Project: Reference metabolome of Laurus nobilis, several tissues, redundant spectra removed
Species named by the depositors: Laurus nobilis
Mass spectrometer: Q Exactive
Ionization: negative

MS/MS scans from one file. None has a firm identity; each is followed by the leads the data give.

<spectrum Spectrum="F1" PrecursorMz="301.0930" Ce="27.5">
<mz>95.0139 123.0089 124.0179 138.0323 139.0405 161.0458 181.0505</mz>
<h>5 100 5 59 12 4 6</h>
<annotation>"C5H3O2-" "" "" "C7H6O3-•" "C7H7O3- (loss of C6H10O5)" "C6H9O5- (loss of C7H8O3)" "C9H9O4- (loss of C4H8O4)"</annotation>
</spectrum>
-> Tentatively Tachioside, COc1cc(OC2OC(CO)C(O)C(O)C2O)ccc1O or a related isomer (C13H18O8, [M-H]-). Class: Organooxygen compounds. Confidence 0.51.
Ranked candidates for C13H18O8 [M-H]-: Tachioside, COc1cc(OC2OC(CO)C(O)C(O)C2O)ccc1O: 18%; Methoxybenzenediol + O-Hex, COc1cc(O)ccc1OC1OC(CO)C(O)C(O)C1O: 5%; not listed: 77%

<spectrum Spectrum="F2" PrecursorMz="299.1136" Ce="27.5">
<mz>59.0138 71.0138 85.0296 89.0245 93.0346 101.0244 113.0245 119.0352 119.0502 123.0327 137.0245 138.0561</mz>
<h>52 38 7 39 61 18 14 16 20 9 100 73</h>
<annotation>"C2H3O2-" "C3H3O2-" "C4H5O2-" "C3H5O3-" "C6H5O-" "C4H5O3- (loss of C10H14O4)" "C5H5O3- (loss of C9H14O4)" "C4H7O4- (loss of C10H12O3)" "C8H7O- (loss of C6H12O6)" "" "C7H5O3- (loss of C7H14O4)" ""</annotation>
</spectrum>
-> Likely Salidroside, OCC1OC(OCCc2ccc(O)cc2)C(O)C(O)C1O or a close isomer (C14H20O7, [M-H]-). Confidence 0.70.
Ranked candidates for C14H20O7 [M-H]-: Salidroside, OCC1OC(OCCc2ccc(O)cc2)C(O)C(O)C1O: 33%; OCC1OC(OCCc2ccccc2O)C(O)C(O)C1O: 9%; OCC1OC(OCCc2cccc(O)c2)C(O)C(O)C1O: 5%; CC(OC1OC(CO)C(O)C(O)C1O)c1ccccc1O: 5%; not listed: 48%

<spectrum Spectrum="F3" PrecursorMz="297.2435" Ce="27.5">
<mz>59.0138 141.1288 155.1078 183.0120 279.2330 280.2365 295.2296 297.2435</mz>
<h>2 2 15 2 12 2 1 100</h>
<annotation>"C2H3O2-" "C9H17O- (loss of C9H16O2)" "C9H15O2- (loss of C9H18O)" "" "C18H31O2- (loss of H2O)" "" "" "C18H33O3- (precursor)"</annotation>
</spectrum>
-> [M-H]- of C18H34O3; best candidate, uncertain: FA 18:1+1O, CCCCCCCCC1OC1CCCCCCCC(=O)O. Class: Fatty Acyls. Confidence 0.65.
Ranked candidates for C18H34O3 [M-H]-: FA 18:1+1O, CCCCCCCCC1OC1CCCCCCCC(=O)O: 65%; 8-(4-heptyloxetan-2-yl)octanoic acid, CCCCCCCC1CC(CCCCCCCC(=O)O)O1: 8%; not listed: 27%

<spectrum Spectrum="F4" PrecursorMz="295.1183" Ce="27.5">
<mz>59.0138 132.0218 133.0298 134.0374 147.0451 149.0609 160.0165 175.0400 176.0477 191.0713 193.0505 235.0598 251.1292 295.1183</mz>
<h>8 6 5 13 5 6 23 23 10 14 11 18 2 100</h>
<annotation>"C2H3O2-" "" "C8H5O2- (loss of C7H14O4)" "C8H6O2-•" "C9H7O2- (loss of C6H12O4)" "C9H9O2- (loss of C6H10O4)" "" "C10H7O3- (loss of C5H12O3)" "C10H8O3-•" "C11H11O3- (loss of C4H8O3)" "C10H9O4- (loss of C5H10O2)" "" "C14H19O4- (loss of CO2)" "C15H19O6- (precursor)"</annotation>
</spectrum>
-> Ion formula probably C15H19O6-. Confidence 0.59.

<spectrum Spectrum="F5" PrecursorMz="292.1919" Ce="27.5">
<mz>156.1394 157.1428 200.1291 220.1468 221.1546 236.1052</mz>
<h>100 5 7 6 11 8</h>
<annotation>"C9H18NO- (piece *NC(=O)CCCCCCCC)" "" "C10H18NO3- (loss of C7H8)" "" "C14H21O2- (loss of C3H5NO)" ""</annotation>
</spectrum>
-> [M-H]- of C17H27NO3, probably Nonivamide, CCCCCCCCC(=O)NCc1ccc(O)c(OC)c1. Class: Phenols. Confidence 0.74.
Ranked candidates for C17H27NO3 [M-H]-: Nonivamide, CCCCCCCCC(=O)NCc1ccc(O)c(OC)c1: 74%; Nordihydrocapsaicin, COc1cc(CNC(=O)CCCCCC(C)C)ccc1O: 16%; not listed: 10%

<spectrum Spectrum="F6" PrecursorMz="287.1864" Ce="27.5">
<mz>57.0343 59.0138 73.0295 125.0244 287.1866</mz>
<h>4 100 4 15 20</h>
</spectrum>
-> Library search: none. Tentative formulas, best first: C15H27O5- (59% of fragment height). Top candidate: [M-H]- of C15H28O5. Assuming C15H27O5-: fragments: 125.0244 C6H5O3-, 73.0295 C3H5O2-, 59.0138 C2H3O2-, 57.0343 C3H5O-.

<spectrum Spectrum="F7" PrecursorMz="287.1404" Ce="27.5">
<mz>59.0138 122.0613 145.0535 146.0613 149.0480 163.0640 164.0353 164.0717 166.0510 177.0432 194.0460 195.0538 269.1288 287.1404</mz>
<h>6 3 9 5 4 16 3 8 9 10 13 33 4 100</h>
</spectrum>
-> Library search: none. No formula scored well. By mass alone: 166.0510 C8H8NO3-, 164.0353 C8H6NO3-, 122.0613 C7H8NO-, 59.0138 C2H3O2-.

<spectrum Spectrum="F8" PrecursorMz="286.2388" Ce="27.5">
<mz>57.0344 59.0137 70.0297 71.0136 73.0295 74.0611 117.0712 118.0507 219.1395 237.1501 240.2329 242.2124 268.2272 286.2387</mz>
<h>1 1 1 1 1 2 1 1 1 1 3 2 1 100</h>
<annotation>"C3H5O-" "C2H3O2-" "C3H4NO-" "C3H3O2-" "C3H5O2-" "C3H8NO-" "C9H9- (loss of C7H23NO3)" "C4H8NO3- (loss of C12H24)" "" "" "" "C14H28NO2- (loss of C2H4O)" "" "C16H32NO3- (precursor)"</annotation>
</spectrum>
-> The ion is C16H32NO3-. Confidence 1.00.

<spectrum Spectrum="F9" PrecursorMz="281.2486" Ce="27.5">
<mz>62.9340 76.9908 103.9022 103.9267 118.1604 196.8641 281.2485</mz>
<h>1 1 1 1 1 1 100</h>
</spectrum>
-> Ion formula probably C18H33O2-.

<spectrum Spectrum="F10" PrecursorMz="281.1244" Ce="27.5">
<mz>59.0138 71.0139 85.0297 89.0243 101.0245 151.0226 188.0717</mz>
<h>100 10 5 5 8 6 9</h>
<annotation>"C2H3O2-" "C3H3O2-" "C4H5O2- (loss of C7H16O6)" "C3H5O3- (loss of C8H16O5)" "C4H5O3- (loss of C7H16O5)" "" ""</annotation>
</spectrum>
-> Ion C11H21O8-, likely [M+CH3COO]- of C9H18O6; structure open. Confidence 0.72.
Ranked candidates for C9H18O6 [M+CH3COO]-: 2-(hydroxymethyl)-6-propan-2-yloxyoxane-3,4,5-triol, CC(C)OC1OC(CO)C(O)C(O)C1O: 11%; 2,5-bis(hydroxymethyl)-2-propan-2-yloxyoxolane-3,4-diol, CC(C)OC1(CO)OC(CO)C(O)C1O: 4%; not listed: 85%

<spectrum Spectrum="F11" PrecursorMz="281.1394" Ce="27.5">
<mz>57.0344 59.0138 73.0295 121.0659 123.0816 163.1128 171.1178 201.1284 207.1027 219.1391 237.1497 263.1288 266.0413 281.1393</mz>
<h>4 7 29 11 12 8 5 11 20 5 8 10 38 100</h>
<annotation>"C3H5O-" "C2H3O2-" "C3H5O2-" "C8H9O- (loss of C7H12O4)" "C8H11O- (loss of C7H10O4)" "C11H15O- (loss of C4H6O4)" "C13H15- (loss of C2H6O5)" "C14H17O- (loss of CH4O4)" "C12H15O3- (loss of C3H6O2)" "C14H19O2- (loss of CH2O3)" "C14H21O3- (loss of CO2)" "C15H19O4- (loss of H2O)" "" "C15H21O5- (precursor)"</annotation>
</spectrum>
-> The ion is C15H21O5-. Confidence 1.00.

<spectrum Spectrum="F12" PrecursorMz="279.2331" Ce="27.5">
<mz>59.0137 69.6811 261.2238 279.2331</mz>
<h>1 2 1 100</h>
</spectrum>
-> The ion is C18H31O2-.

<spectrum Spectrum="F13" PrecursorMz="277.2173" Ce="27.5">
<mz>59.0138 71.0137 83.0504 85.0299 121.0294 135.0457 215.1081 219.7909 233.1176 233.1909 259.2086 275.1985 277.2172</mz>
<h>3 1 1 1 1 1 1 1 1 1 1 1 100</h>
<annotation>"C2H3O2-" "C3H3O2-" "C5H7O- (loss of C13H22O)" "C4H5O2- (loss of C14H24)" "C7H5O2- (loss of C11H24)" "C8H7O2- (loss of C10H22)" "" "" "" "C16H25O- (loss of C2H4O)" "" "" "C18H29O2- (precursor)"</annotation>
</spectrum>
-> Tentatively the lipid FA 18:3 (C18H30O2, [M-H]-). Confidence 0.63.

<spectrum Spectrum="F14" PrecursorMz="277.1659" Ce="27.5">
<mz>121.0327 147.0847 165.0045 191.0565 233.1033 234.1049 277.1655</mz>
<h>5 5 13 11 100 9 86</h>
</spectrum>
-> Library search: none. Tentative formulas, best first: C13H25O6- (44% of fragment height). Top candidate: [M-H]- of C13H26O6. Assuming C13H25O6-: fragments: 233.1033 C10H17O6-, 191.0565 C7H11O6-.

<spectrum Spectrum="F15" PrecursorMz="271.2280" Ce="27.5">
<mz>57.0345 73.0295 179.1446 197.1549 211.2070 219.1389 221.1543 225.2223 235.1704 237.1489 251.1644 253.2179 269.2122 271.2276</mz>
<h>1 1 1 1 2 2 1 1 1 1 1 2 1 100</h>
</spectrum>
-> The ion is C16H31O3-.

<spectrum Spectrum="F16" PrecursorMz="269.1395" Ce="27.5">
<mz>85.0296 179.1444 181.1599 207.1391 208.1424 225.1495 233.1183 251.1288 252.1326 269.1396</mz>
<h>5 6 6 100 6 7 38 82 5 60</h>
<annotation>"C4H5O2- (loss of C10H16O3)" "C12H19O- (loss of C2H2O4)" "C12H21O- (loss of C2O4)" "C13H19O2- (loss of CH2O3)" "" "C13H21O3- (loss of CO2)" "C14H17O3- (loss of 2 H2O)" "C14H19O4- (loss of H2O)" "" "C14H21O5- (precursor)"</annotation>
</spectrum>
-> Tentatively the lipid FA 14:3;O3 (C14H22O5, [M-H]-). Confidence 0.63.

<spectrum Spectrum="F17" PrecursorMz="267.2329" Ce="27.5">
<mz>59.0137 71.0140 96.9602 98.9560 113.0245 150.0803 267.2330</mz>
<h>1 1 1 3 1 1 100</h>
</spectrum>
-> Ion formula probably C17H31O2-.

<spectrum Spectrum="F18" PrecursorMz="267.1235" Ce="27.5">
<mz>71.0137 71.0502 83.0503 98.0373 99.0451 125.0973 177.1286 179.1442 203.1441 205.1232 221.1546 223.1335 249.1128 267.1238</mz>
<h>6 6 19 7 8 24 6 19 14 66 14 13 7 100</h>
<annotation>"C3H3O2- (loss of C11H16O3)" "C4H7O- (loss of C10H12O4)" "C5H7O- (loss of C9H12O4)" "" "C5H7O2- (loss of C9H12O3)" "C8H13O- (loss of C6H6O4)" "C12H17O- (loss of C2H2O4)" "C12H19O- (loss of C2O4)" "" "C13H17O2- (loss of CH2O3)" "" "C13H19O3- (loss of CO2)" "" "C14H19O5- (precursor)"</annotation>
</spectrum>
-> Ion formula probably C14H19O5-. Confidence 0.86.
Ranked candidates for C14H20O5 [M-H]-: Integrasone, CCCCCCC1OC(=O)C2=C1C(O)C1OC1C2O: 22%; not listed: 78%

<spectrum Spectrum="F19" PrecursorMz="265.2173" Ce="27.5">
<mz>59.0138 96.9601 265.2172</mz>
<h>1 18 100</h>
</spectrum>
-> Ion formula probably C17H29O2-.

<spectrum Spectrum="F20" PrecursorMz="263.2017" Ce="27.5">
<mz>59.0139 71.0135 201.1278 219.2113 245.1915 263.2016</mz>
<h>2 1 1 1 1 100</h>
<annotation>"C2H3O2-" "C3H3O2- (loss of C14H24)" "" "" "C17H25O- (loss of H2O)" "C17H27O2- (precursor)"</annotation>
</spectrum>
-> Tentatively the lipid FA 17:3 (C17H28O2, [M-H]-). Confidence 0.58.

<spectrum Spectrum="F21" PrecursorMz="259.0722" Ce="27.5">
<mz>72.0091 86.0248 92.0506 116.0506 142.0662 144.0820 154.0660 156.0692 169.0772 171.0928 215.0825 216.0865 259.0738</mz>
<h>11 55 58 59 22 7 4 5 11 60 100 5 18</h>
<annotation>"C2H2NO2- (loss of C11H9NO2)" "C3H4NO2- (loss of C10H7NO2)" "C6H6N- (loss of C7H5NO4)" "C8H6N- (loss of C5H5NO4)" "C10H8N- (loss of C3H3NO4)" "C10H10N- (loss of C3HNO4)" "C11H8N- (loss of C2H3NO4)" "" "C11H9N2- (loss of C2H2O4)" "C11H11N2- (loss of C2O4)" "C12H11N2O2- (loss of CO2)" "" "C13H11N2O4- (precursor)"</annotation>
</spectrum>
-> [M-H]- of C13H12N2O4; best candidate, uncertain: O=C(O)C1Cc2c([nH]c3ccccc23)C(C(=O)O)N1. Class: Harmala alkaloids. Confidence 0.64.
Ranked candidates for C13H12N2O4 [M-H]-: O=C(O)C1Cc2c([nH]c3ccccc23)C(C(=O)O)N1: 64%; not listed: 36%

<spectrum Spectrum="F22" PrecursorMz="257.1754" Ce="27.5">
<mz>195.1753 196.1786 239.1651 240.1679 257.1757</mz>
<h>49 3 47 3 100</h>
<annotation>"C13H23O- (loss of CH2O3)" "" "C14H23O3- (loss of H2O)" "" "C14H25O4- (precursor)"</annotation>
</spectrum>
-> Tentatively Tetradecanedioic acid, O=C(O)CCCCCCCCCCCCC(=O)O or a related isomer (C14H26O4, [M-H]-). Confidence 0.65.
Ranked candidates for C14H26O4 [M-H]-: Tetradecanedioic acid, O=C(O)CCCCCCCCCCCCC(=O)O: 65%; 3,8-dimethyldodecanedioic acid, CC(CCCCC(C)CC(=O)O)CCCC(=O)O: 4%; not listed: 31%

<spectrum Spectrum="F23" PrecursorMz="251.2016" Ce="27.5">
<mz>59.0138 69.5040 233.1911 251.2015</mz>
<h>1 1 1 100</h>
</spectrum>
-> The ion is C16H27O2-.

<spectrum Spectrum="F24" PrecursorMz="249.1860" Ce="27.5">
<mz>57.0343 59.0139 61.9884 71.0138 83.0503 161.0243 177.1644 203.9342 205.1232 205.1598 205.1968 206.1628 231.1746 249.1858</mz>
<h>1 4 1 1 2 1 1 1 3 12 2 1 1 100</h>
<annotation>"C3H5O- (loss of C13H20O)" "C2H3O2- (loss of C14H22)" "" "C3H3O2- (loss of C13H22)" "C5H7O- (loss of C11H18O)" "" "C13H21- (loss of C3H4O2)" "" "C13H17O2- (loss of C3H8)" "C14H21O- (loss of C2H4O)" "C15H25- (loss of CO2)" "" "" "C16H25O2- (precursor)"</annotation>
</spectrum>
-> Tentatively the lipid FA 16:3 (C16H26O2, [M-H]-). Confidence 0.54.

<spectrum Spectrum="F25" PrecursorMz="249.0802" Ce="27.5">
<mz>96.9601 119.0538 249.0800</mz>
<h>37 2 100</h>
<annotation>"HO4S- (loss of C10H16O)" "C5H11OS- (loss of C5H6O4)" "C10H17O5S- (precursor)"</annotation>
</spectrum>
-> Ion C10H17O5S-, likely [M-H]- of C10H18O5S; structure open. Confidence 0.89.
Ranked candidates for C10H18O5S [M-H]-: CC1(C)C2CC(OS(=O)(=O)O)C(C)(O)C1C2: 37%; CC1=CCC(CC(O)OS(=O)(=O)O)C1(C)C: 8%; not listed: 55%

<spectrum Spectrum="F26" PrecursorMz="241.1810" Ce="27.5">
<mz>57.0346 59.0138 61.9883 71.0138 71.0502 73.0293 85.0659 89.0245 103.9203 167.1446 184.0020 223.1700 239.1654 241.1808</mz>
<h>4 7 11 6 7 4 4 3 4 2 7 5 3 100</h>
<annotation>"C3H5O- (loss of C11H20O2)" "C2H3O2- (loss of C12H22O)" "" "C3H3O2- (loss of C11H22O)" "C4H7O- (loss of C10H18O2)" "C3H5O2- (loss of C11H20O)" "C5H9O- (loss of C9H16O2)" "C3H5O3- (loss of C11H20)" "" "C11H19O- (loss of C3H6O2)" "" "C14H23O2- (loss of H2O)" "" "C14H25O3- (precursor)"</annotation>
</spectrum>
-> The ion is C14H25O3-. Confidence 1.00.

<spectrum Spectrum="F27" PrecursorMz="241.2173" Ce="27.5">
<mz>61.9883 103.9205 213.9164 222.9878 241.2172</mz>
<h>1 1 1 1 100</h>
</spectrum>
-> Ion formula probably C15H29O2-.

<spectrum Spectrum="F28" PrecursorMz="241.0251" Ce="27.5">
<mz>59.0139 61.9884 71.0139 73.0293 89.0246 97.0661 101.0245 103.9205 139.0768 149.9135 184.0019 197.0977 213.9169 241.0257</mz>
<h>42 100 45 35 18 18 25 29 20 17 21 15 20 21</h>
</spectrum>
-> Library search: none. No formula scored well. By mass alone: 101.0245 C4H5O3-, 89.0246 C3H5O3-, 73.0293 C3H5O2-, 71.0139 C3H3O2-, 59.0139 C2H3O2-. Possible markers: 89.0246 (lactate).

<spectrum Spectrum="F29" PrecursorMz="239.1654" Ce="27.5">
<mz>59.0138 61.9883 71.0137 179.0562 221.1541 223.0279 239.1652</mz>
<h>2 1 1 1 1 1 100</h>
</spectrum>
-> The ion is C14H23O3-.
